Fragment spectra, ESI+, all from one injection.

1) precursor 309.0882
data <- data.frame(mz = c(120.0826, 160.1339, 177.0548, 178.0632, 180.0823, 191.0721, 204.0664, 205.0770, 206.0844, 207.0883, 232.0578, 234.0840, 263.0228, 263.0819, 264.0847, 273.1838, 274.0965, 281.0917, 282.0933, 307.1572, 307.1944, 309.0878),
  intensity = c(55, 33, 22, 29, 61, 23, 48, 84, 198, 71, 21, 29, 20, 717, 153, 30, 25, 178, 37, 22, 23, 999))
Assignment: Likely formula C17H12N2O4 ([M+H]+, ion C17H13N2O4+). A better scan would help confirm this. Estimated probability 0.80. It comes off at 3.9 min.
Assigned peaks: m/z 309.0878 C17H13N2O4+ precursor; m/z 263.0819 C16H11N2O2+ (CH2O2 lost); m/z 206.0844 C14H10N2+•; m/z 205.0770 C14H9N2+; m/z 204.0664 C11H10NO3+; m/z 180.0823 C13H10N+
Structure candidates for C17H12N2O4 [M+H]+, most likely first: Flazin, O=C(O)c1cc2c([nH]c3ccccc32)c(-c2ccc(CO)o2)n1 (0.34); not listed (0.66)

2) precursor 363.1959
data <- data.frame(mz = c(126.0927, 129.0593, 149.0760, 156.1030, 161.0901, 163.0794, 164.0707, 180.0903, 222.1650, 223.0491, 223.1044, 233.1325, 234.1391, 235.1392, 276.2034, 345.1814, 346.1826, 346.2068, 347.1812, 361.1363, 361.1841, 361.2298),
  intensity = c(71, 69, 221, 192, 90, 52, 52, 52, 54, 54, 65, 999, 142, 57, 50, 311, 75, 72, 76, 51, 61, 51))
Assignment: Ion formula probably C24H27O3+. Estimated probability 0.55. It comes off at 3.9 min.
Assigned peaks: m/z 233.1325 C18H17+

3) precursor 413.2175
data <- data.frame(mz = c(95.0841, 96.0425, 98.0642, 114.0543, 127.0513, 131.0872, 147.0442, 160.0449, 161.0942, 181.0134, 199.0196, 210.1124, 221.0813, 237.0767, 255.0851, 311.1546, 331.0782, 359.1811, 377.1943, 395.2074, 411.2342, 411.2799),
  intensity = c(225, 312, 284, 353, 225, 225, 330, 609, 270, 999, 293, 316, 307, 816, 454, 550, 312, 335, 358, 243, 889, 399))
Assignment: Ion formula probably C21H33O8+. Some main peaks are unassigned, so the spectrum may be mixed. It comes off at 3.9 min.

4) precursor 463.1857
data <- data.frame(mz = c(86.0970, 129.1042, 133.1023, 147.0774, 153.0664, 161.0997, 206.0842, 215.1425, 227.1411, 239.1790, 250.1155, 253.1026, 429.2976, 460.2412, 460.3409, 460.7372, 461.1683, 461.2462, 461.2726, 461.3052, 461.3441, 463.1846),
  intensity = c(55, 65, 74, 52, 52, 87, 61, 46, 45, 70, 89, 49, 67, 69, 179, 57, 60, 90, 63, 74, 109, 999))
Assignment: Ion formula probably C24H28N2NaO6+. This ion alone may not settle the call. It comes off at 3.9 min.

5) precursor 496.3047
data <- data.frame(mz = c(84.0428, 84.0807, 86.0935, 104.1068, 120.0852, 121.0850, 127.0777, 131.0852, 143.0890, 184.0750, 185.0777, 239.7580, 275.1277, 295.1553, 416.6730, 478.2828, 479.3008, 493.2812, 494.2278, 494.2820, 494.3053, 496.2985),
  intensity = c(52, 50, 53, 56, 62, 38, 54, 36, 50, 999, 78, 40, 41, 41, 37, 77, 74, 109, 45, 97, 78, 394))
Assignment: Likely formula C23H46NO8P ([M+H]+, ion C23H47NO8P+). Likely class: Glycerophospholipids. Estimated probability 0.88. It comes off at 4.0 min.
Assigned peaks: m/z 275.1277 C9H24O7P+; m/z 184.0750 C5H15NO4P+; m/z 104.1068 C5H14NO+; m/z 84.0807 C5H10N+

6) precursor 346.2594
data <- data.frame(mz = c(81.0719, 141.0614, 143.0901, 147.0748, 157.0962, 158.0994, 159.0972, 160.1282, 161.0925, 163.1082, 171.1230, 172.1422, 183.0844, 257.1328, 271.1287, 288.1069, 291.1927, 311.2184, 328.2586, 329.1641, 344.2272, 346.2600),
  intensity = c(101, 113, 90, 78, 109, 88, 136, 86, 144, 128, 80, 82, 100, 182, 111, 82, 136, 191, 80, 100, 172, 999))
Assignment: Ion formula probably C18H36NO5+. A better scan would help confirm this. It comes off at 4.0 min.

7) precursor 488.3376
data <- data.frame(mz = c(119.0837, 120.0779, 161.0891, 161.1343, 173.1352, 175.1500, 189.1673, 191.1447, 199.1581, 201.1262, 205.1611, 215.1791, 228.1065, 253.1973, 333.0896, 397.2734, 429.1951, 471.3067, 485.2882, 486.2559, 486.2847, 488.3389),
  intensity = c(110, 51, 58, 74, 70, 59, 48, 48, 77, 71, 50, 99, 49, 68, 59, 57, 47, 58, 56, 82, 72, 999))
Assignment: Ion formula probably C29H46NO5+. It comes off at 4.0 min.

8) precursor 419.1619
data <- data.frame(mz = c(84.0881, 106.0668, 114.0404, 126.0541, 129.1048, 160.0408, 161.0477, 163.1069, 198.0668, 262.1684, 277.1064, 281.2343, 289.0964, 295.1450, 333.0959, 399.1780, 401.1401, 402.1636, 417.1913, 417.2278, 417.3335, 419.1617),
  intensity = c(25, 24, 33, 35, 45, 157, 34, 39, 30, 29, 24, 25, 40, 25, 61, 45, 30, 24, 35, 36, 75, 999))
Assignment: Ion formula C19H28N2NaO5S+; adduct and structure open. This ion alone may not settle the call. It comes off at 4.0 min.

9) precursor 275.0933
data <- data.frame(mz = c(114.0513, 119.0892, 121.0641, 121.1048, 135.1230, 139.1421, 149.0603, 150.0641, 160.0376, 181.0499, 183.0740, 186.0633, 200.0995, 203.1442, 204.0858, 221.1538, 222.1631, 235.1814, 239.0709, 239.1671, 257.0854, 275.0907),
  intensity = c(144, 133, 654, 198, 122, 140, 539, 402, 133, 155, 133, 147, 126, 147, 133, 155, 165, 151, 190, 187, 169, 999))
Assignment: Unassigned. It comes off at 4.1 min.

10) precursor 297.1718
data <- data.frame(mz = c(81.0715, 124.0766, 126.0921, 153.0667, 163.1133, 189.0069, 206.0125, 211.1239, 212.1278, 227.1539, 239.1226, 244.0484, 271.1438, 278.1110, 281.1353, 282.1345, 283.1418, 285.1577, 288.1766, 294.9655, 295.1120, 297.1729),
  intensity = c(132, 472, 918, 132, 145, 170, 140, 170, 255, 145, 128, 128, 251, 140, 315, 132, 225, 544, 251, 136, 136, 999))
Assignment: Fragments with one fitting formula: 163.1133 C11H15O+, 126.0921 C7H12NO+, 124.0766 C7H10NO+. It comes off at 4.1 min.

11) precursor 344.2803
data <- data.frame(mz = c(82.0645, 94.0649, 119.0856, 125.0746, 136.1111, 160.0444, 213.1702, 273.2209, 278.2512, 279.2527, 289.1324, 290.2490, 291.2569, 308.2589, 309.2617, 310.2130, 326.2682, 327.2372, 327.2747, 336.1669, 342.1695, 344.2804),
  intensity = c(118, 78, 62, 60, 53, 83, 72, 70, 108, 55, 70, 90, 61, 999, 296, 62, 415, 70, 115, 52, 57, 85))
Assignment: Ion formula C19H38NO4+; adduct and structure open. A better scan would help confirm this. It comes off at 4.1 min.

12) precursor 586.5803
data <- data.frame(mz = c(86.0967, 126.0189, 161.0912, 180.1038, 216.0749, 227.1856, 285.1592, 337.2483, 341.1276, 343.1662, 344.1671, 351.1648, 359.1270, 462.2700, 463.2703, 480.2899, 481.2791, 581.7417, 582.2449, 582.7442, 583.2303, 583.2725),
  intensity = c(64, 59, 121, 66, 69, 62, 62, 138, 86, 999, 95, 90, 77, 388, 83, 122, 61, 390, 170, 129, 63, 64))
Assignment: Fragments with one fitting formula: 126.0189 C5H4NO3+, 86.0967 C5H12N+. It comes off at 4.1 min.

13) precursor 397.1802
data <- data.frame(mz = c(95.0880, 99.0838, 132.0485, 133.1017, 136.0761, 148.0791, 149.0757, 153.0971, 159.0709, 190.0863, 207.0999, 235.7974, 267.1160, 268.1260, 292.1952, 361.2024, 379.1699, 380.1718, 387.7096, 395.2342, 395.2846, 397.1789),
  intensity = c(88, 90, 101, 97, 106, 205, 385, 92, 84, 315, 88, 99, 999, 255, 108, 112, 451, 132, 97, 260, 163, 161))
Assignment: Ion formula probably C19H29N2O5S+. Estimated probability 0.60. It comes off at 4.2 min.
Assigned peaks: m/z 397.1789 C19H29N2O5S+ precursor; m/z 379.1699 C19H27N2O4S+ (H2O lost); m/z 268.1260 C13H20N2O2S+•; m/z 267.1160 C13H19N2O2S+; m/z 190.0863 C11H12NO2+; m/z 149.0757 C5H13N2OS+; m/z 148.0791 C6H14NOS+; m/z 136.0761 C8H10NO+; m/z 133.1017 C10H13+; m/z 132.0485 C5H10NOS+

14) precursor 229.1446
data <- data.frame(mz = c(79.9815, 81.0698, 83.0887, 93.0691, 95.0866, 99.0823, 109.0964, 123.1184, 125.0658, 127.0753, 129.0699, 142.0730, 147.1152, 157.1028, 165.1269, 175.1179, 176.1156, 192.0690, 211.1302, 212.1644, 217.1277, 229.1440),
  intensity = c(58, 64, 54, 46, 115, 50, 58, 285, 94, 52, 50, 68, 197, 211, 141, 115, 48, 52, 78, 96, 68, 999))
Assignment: Ion formula probably C12H21O4+. It comes off at 4.2 min.

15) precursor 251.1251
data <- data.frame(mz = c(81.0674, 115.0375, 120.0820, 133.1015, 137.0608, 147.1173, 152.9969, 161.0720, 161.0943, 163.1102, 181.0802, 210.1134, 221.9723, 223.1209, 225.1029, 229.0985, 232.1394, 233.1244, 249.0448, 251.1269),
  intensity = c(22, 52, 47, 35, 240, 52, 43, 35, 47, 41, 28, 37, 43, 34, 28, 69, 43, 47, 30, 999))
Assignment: Unassigned. It comes off at 4.2 min.

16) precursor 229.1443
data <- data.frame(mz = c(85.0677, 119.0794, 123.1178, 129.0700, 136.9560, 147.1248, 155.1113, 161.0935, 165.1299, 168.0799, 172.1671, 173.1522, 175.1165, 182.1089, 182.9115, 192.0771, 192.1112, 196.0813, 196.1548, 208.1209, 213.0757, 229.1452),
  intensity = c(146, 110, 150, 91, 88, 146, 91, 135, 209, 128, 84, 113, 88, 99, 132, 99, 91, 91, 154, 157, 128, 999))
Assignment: Ion formula probably C12H21O4+. A better scan would help confirm this. Some main peaks are unassigned, so the spectrum may be mixed. It comes off at 4.3 min.

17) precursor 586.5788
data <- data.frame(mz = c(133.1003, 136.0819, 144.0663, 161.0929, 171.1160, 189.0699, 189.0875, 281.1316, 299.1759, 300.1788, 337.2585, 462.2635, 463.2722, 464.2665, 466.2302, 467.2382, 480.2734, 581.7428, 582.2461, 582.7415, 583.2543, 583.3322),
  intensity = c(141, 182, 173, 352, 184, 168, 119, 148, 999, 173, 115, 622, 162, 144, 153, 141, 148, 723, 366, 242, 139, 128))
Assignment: Fragments with one fitting formula: 161.0929 C6H13N2O3+, 144.0663 C6H10NO3+. It comes off at 4.3 min.

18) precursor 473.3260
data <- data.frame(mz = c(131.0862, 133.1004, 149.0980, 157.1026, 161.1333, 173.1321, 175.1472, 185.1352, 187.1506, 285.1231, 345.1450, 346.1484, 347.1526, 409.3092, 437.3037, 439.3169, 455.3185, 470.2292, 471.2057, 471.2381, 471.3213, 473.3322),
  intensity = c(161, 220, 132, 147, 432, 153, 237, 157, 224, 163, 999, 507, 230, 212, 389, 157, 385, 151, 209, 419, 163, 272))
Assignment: Ion formula probably C29H45O5+. Some main peaks are unassigned, so the spectrum may be mixed. It comes off at 4.3 min.

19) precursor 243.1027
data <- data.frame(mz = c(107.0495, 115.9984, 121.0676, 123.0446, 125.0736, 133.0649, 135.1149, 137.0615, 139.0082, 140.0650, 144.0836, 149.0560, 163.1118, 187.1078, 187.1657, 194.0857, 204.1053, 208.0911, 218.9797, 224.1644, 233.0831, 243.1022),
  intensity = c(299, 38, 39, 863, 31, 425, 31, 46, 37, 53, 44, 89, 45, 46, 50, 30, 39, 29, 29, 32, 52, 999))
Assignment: Ion formula C15H15O3+; adduct and structure open. A better scan would help confirm this. Estimated probability 0.90. It comes off at 4.3 min.
Assigned peaks: m/z 243.1022 C15H15O3+ precursor; m/z 133.0649 C9H9O+; m/z 123.0446 C7H7O2+; m/z 107.0495 C7H7O+
Structure candidates for C15H14O3 [M+H]+, most likely first: Equol, Oc1ccc(C2COc3cc(O)ccc3C2)cc1 (0.20); not listed (0.80)

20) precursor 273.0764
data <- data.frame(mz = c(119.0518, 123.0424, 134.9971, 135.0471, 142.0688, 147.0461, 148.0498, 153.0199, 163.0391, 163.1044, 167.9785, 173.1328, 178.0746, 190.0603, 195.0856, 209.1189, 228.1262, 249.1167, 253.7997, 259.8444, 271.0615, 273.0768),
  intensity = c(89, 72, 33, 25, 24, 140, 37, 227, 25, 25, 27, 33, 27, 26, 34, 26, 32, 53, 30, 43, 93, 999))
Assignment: Ion formula C15H13O5+; adduct and structure open. It comes off at 4.3 min.

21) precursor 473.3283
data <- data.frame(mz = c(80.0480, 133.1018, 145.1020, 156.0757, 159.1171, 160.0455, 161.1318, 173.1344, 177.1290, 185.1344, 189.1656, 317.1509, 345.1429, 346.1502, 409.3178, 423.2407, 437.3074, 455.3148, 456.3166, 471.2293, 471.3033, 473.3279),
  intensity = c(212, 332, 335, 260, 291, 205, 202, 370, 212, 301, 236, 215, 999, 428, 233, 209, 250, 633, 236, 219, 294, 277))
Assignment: Ion formula probably C29H45O5+. It comes off at 4.3 min.

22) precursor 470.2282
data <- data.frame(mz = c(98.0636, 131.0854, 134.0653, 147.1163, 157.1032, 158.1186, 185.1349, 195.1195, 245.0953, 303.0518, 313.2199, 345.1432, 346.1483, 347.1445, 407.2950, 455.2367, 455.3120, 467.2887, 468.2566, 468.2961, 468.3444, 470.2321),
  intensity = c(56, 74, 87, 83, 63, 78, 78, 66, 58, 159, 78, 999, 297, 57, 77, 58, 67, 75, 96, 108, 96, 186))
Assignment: Fragments with one fitting formula: 158.1186 C8H16NO2+, 131.0854 C10H11+. It comes off at 4.3 min.

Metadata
Species: Mus musculus
Mass spectrometer: maXis
Study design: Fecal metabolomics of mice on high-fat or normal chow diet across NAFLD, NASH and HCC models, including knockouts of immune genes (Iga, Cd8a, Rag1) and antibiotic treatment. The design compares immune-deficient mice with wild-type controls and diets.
Extract: ethanol-water (9:1)
Time: 5 months
Treatment: normal chow diet
Material: feces
Method: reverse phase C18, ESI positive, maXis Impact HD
Antibiotics: none
Strain: FVB
Health: FVB none
Data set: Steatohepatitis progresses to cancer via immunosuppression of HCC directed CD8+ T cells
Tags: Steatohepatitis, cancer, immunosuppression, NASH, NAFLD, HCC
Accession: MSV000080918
